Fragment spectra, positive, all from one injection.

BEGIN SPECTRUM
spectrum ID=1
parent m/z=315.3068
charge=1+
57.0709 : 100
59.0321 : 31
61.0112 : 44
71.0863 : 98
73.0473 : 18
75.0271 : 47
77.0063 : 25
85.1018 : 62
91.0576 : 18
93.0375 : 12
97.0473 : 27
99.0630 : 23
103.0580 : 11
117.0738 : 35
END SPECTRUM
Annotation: Low-mass fragments fit 85.1018 C6H13+, 71.0863 C5H11+. It comes off at 17.5 min. CE 30.

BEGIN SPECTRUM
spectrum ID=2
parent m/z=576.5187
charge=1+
57.0705 : 100 = C4H9+
71.0862 : 61 = C5H11+
81.0707 : 26 = C6H9+
85.1018 : 42 = C6H13+
95.0863 : 28 = C7H11+
109.1014 : 38 = C8H13+
150.1285 : 29 = C10H16N+
193.1035 : 33
227.0210 : 28
299.2767 : 27
377.2895 : 28
391.3076 : 66 = C21H43O6+ loss of C12H27N
433.3484 : 46
447.3721 : 60
END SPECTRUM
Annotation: Tentative composition C33H70NO6+. Estimated probability 0.51. It comes off at 17.5 min. CE 30.

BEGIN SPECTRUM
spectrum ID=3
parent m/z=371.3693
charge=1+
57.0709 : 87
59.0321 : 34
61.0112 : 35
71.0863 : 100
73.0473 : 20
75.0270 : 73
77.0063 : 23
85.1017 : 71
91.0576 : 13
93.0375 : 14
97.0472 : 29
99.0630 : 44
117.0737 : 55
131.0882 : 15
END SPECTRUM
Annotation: Low-mass fragments fit 85.1017 C6H13+, 71.0863 C5H11+. It comes off at 17.5 min. CE 30.

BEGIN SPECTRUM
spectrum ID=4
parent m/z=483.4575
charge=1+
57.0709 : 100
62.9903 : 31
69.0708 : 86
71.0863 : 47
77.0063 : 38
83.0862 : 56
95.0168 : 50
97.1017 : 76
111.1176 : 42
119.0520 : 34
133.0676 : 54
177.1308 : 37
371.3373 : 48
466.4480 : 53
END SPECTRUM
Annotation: Low-mass fragments fit 111.1176 C8H15+, 97.1017 C7H13+, 83.0862 C6H11+, 71.0863 C5H11+, 69.0708 C5H9+. It comes off at 17.5 min. CE 30.

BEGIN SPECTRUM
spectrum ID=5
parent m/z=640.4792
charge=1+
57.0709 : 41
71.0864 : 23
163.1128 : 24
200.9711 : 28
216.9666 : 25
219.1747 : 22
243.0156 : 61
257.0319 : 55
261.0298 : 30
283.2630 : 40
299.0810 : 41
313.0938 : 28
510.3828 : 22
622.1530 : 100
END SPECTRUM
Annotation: Low-mass fragments fit 163.1128 C11H15O+, 71.0864 C5H11+. It comes off at 17.5 min. CE 30.

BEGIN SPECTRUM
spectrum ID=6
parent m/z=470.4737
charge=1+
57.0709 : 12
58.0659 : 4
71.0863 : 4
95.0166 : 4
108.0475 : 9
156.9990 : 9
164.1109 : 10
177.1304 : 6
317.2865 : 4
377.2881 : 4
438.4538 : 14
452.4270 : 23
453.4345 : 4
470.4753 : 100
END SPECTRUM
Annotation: Low-mass fragments fit 71.0863 C5H11+, 58.0659 C3H8N+. It comes off at 17.5 min. CE 30.

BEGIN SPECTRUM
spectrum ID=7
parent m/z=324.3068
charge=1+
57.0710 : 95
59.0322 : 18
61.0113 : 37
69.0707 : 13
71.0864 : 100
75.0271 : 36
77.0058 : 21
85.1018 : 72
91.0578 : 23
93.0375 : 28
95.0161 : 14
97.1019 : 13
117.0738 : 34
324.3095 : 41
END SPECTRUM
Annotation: Low-mass fragments fit 97.1019 C7H13+, 85.1018 C6H13+, 71.0864 C5H11+, 69.0707 C5H9+. It comes off at 17.5 min. CE 30.

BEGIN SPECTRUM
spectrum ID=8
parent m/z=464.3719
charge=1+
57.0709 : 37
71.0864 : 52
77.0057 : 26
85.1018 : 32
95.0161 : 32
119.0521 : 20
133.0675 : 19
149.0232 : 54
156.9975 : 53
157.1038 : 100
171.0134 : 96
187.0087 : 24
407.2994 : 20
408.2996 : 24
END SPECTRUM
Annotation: Composition C28H50NO4+; not identified further. This scan alone may not settle the call. Much of the strong signal is not assigned to this ion. It comes off at 17.5 min. CE 30.

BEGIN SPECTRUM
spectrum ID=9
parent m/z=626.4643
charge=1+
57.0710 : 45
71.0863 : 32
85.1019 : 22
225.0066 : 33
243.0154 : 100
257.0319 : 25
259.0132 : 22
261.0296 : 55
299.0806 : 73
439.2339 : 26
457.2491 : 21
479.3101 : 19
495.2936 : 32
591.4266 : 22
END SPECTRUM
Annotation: Low-mass fragments fit 85.1019 C6H13+, 71.0863 C5H11+. It comes off at 17.4 min. CE 30.

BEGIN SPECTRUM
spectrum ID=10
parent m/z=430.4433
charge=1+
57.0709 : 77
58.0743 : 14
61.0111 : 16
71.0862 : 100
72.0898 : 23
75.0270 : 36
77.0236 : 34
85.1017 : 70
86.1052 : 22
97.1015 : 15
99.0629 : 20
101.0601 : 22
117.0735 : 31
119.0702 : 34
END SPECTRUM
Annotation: Low-mass fragments fit 119.0702 C5H11O3+, 101.0601 C5H9O2+, 97.1015 C7H13+, 85.1017 C6H13+, 77.0236 C2H5O3+, 71.0862 C5H11+. It comes off at 17.5 min. CE 30.

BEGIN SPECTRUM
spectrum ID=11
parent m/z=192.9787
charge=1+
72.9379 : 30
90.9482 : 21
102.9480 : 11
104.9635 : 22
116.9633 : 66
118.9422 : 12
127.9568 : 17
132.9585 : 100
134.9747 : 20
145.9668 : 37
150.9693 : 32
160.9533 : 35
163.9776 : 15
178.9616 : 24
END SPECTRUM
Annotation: Reads as inorganic or metal-containing ion. Estimated probability 0.80. It comes off at 17.5 min. CE 30.

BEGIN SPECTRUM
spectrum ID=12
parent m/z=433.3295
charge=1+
57.0709 : 52 = C4H9+
71.0863 : 100 = C5H11+
85.1018 : 73 = C6H13+
122.9934 : 5
138.9885 : 18
141.0040 : 14
149.0233 : 64 = C8H5O3+
154.9832 : 5
156.9976 : 65
157.9981 : 4
171.0135 : 8
172.9928 : 11
377.2911 : 11
393.2831 : 5
END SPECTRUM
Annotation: Tentative composition C27H45O4+. Estimated probability 0.77. It comes off at 17.4 min. CE 30.

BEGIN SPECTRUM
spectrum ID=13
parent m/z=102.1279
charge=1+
57.0705 : 1 = C4H9+ loss of C2H7N
58.0660 : 5 = C3H8N+ loss of C3H8
72.0817 : 3 = C4H10N+ loss of C2H6
74.0971 : 15 = C4H12N+ loss of C2H4
102.1286 : 100 = C6H16N+ precursor
END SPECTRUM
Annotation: [M+H]+ of C6H15N, probably Triethylamine, CCN(CC)CC. Estimated probability 0.78. It comes off at 17.5 min. CE 30.
Chance of each structure for C6H15N [M+H]+: Triethylamine, CCN(CC)CC 0.78; something else 0.22

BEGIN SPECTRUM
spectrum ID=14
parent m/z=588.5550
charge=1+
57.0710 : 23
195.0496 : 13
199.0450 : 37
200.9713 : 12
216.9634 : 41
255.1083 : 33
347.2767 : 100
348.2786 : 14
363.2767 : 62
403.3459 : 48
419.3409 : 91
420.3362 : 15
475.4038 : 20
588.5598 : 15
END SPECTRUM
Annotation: No annotation. It comes off at 17.4 min. CE 30.

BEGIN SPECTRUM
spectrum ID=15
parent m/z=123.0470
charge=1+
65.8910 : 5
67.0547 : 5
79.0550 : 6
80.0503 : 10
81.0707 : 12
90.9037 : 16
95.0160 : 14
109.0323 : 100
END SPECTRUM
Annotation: Neutral losses: C2H4 to 95.0160. Formula candidates: C4H11O2S+, score 0.37. It comes off at 17.5 min. CE 30.

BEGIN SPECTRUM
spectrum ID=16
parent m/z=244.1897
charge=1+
57.0709 : 8 = C4H9+ loss of C9H17NO3
81.0709 : 15 = C6H9+ loss of C7H17NO3
83.0862 : 18 = C6H11+ loss of C7H15NO3
95.0866 : 17 = C7H11+ loss of C6H15NO3
97.1019 : 13 = C7H13+ loss of C6H13NO3
107.0862 : 10 = C8H11+ loss of C5H15NO3
117.0726 : 9
121.1011 : 9 = C9H13+ loss of C4H13NO3
163.1485 : 30 = C12H19+ loss of CH7NO3
180.1749 : 32 = C12H22N+ loss of CH2O2 + H2O
181.1585 : 21 = C12H21O+ loss of CH5NO2
198.1848 : 11
208.1685 : 8
226.1797 : 100
END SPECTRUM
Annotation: C13H26NO3+; most likely C13H25NO3 as [M+H]+. No structure assigned. Estimated probability 0.96. It comes off at 17.5 min. CE 30.
Chance of each structure for C13H25NO3 [M+H]+: 13-amino-13-oxotridecanoic acid, NC(=O)CCCCCCCCCCCC(=O)O (in silico) 0.21; something else 0.79

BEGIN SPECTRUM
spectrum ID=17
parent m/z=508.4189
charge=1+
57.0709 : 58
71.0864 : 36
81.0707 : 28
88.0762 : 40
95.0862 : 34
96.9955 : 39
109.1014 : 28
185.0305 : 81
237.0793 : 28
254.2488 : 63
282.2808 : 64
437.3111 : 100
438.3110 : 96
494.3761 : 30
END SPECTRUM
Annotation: Tentative composition C27H58NO7+. This ion alone may not settle the call. It comes off at 17.5 min. CE 30.

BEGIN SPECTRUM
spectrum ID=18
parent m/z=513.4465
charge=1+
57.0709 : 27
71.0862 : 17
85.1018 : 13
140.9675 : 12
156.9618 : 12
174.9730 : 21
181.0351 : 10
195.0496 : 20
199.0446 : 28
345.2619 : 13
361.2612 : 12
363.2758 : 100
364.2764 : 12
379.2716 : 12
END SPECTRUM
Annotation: Low-mass fragments fit 85.1018 C6H13+, 71.0862 C5H11+. It comes off at 17.5 min. CE 30.

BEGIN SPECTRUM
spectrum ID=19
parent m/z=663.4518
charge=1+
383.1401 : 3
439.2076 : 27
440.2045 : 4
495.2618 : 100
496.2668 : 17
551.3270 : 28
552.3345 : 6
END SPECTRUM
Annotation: Tentative composition C42H64O4P+. This ion alone may not settle the call. It comes off at 17.4 min. CE 30.

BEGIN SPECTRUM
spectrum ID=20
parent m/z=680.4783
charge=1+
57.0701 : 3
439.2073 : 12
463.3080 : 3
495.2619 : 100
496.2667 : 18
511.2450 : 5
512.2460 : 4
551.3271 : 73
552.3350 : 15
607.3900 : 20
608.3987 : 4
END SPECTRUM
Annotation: Tentative composition C42H67NO4P+. This scan alone may not settle the call. It comes off at 17.5 min. CE 30.

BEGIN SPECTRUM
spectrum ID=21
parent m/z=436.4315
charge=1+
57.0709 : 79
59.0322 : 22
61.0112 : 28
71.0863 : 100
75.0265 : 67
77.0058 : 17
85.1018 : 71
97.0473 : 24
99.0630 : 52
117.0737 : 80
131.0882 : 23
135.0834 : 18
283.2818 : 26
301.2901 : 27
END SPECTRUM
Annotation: Low-mass fragments fit 85.1018 C6H13+, 71.0863 C5H11+. It comes off at 17.5 min. CE 30.

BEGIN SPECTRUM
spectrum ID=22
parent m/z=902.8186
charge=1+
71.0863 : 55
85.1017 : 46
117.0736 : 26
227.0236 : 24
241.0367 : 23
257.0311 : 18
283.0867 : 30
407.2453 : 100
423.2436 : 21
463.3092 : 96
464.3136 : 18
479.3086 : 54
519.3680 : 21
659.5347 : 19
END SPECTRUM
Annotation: Low-mass fragments fit 85.1017 C6H13+, 71.0863 C5H11+. It comes off at 17.5 min. CE 30.

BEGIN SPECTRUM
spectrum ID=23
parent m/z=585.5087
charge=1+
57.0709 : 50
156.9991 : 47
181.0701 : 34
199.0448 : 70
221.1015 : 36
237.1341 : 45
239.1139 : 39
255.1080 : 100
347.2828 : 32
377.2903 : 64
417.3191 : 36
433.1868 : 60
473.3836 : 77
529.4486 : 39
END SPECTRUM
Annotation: Neutral losses: C4H8 to 529.4486. It comes off at 17.5 min. CE 30.

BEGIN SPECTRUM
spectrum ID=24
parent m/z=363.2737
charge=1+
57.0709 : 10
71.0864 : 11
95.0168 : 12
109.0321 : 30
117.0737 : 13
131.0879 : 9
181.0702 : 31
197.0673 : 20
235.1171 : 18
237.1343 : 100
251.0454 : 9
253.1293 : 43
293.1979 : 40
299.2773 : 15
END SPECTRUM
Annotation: Low-mass fragments fit 71.0864 C5H11+. It comes off at 17.5 min. CE 30.

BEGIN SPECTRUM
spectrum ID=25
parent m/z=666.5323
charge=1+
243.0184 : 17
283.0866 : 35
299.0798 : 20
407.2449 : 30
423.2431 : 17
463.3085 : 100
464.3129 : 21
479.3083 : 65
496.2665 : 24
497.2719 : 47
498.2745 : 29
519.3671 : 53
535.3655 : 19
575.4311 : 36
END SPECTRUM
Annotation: Not annotated. It comes off at 17.5 min. CE 30.

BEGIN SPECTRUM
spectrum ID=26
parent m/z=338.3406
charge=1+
57.0709 : 72 = C4H9+
69.0707 : 65 = C5H9+
71.0863 : 64 = C5H11+
81.0707 : 46 = C6H9+
83.0862 : 100 = C6H11+
95.0862 : 52 = C7H11+
97.1016 : 100 = C7H13+
109.1013 : 41 = C8H13+
111.1175 : 54 = C8H15+
114.0922 : 36 = C6H12NO+
135.1174 : 42 = C10H15+
149.1319 : 35
303.3039 : 44
338.3434 : 55 = C22H44NO+ precursor
END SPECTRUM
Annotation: C22H44NO+; most likely C22H43NO as [M+H]+. No structure assigned. Class: Fatty Acyls. Estimated probability 0.94. It comes off at 17.5 min. CE 30.

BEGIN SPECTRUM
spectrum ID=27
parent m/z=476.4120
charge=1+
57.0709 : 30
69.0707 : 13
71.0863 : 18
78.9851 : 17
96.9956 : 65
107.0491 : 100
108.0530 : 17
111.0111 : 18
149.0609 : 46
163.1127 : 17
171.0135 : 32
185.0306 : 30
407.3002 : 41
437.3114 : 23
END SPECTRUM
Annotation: Low-mass fragments fit 163.1127 C11H15O+, 107.0491 C7H7O+, 71.0863 C5H11+, 69.0707 C5H9+. It comes off at 17.5 min. CE 30.

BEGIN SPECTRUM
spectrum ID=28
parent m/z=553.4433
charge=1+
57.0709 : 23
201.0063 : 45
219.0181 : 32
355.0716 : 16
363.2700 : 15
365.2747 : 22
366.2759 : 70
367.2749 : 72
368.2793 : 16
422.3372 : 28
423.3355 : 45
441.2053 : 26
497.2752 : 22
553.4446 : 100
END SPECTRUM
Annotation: No annotation. It comes off at 17.5 min. CE 30.

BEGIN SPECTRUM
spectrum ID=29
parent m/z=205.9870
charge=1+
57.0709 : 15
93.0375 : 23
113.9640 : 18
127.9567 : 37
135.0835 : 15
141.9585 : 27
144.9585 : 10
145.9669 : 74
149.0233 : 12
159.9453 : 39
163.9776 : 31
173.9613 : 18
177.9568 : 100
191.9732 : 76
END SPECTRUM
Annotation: Reads as inorganic or metal-containing ion. Estimated probability 0.80. It comes off at 17.4 min. CE 30.

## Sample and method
Organism: Homo sapiens
Mass spectrometer: Agilent 6545 QTOF
Preparation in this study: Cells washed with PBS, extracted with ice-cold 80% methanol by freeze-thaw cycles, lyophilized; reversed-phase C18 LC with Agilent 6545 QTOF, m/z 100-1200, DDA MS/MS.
This injection: extract: 80% methanol; strain: MDA-MB-231; genotype: control (empty vector); material: breast cancer cells; chromatography: Reversed phase; Agilent InfityLab Poroshell 120 SB-C18 (100 x 2.1mm, 2.7um)
Study: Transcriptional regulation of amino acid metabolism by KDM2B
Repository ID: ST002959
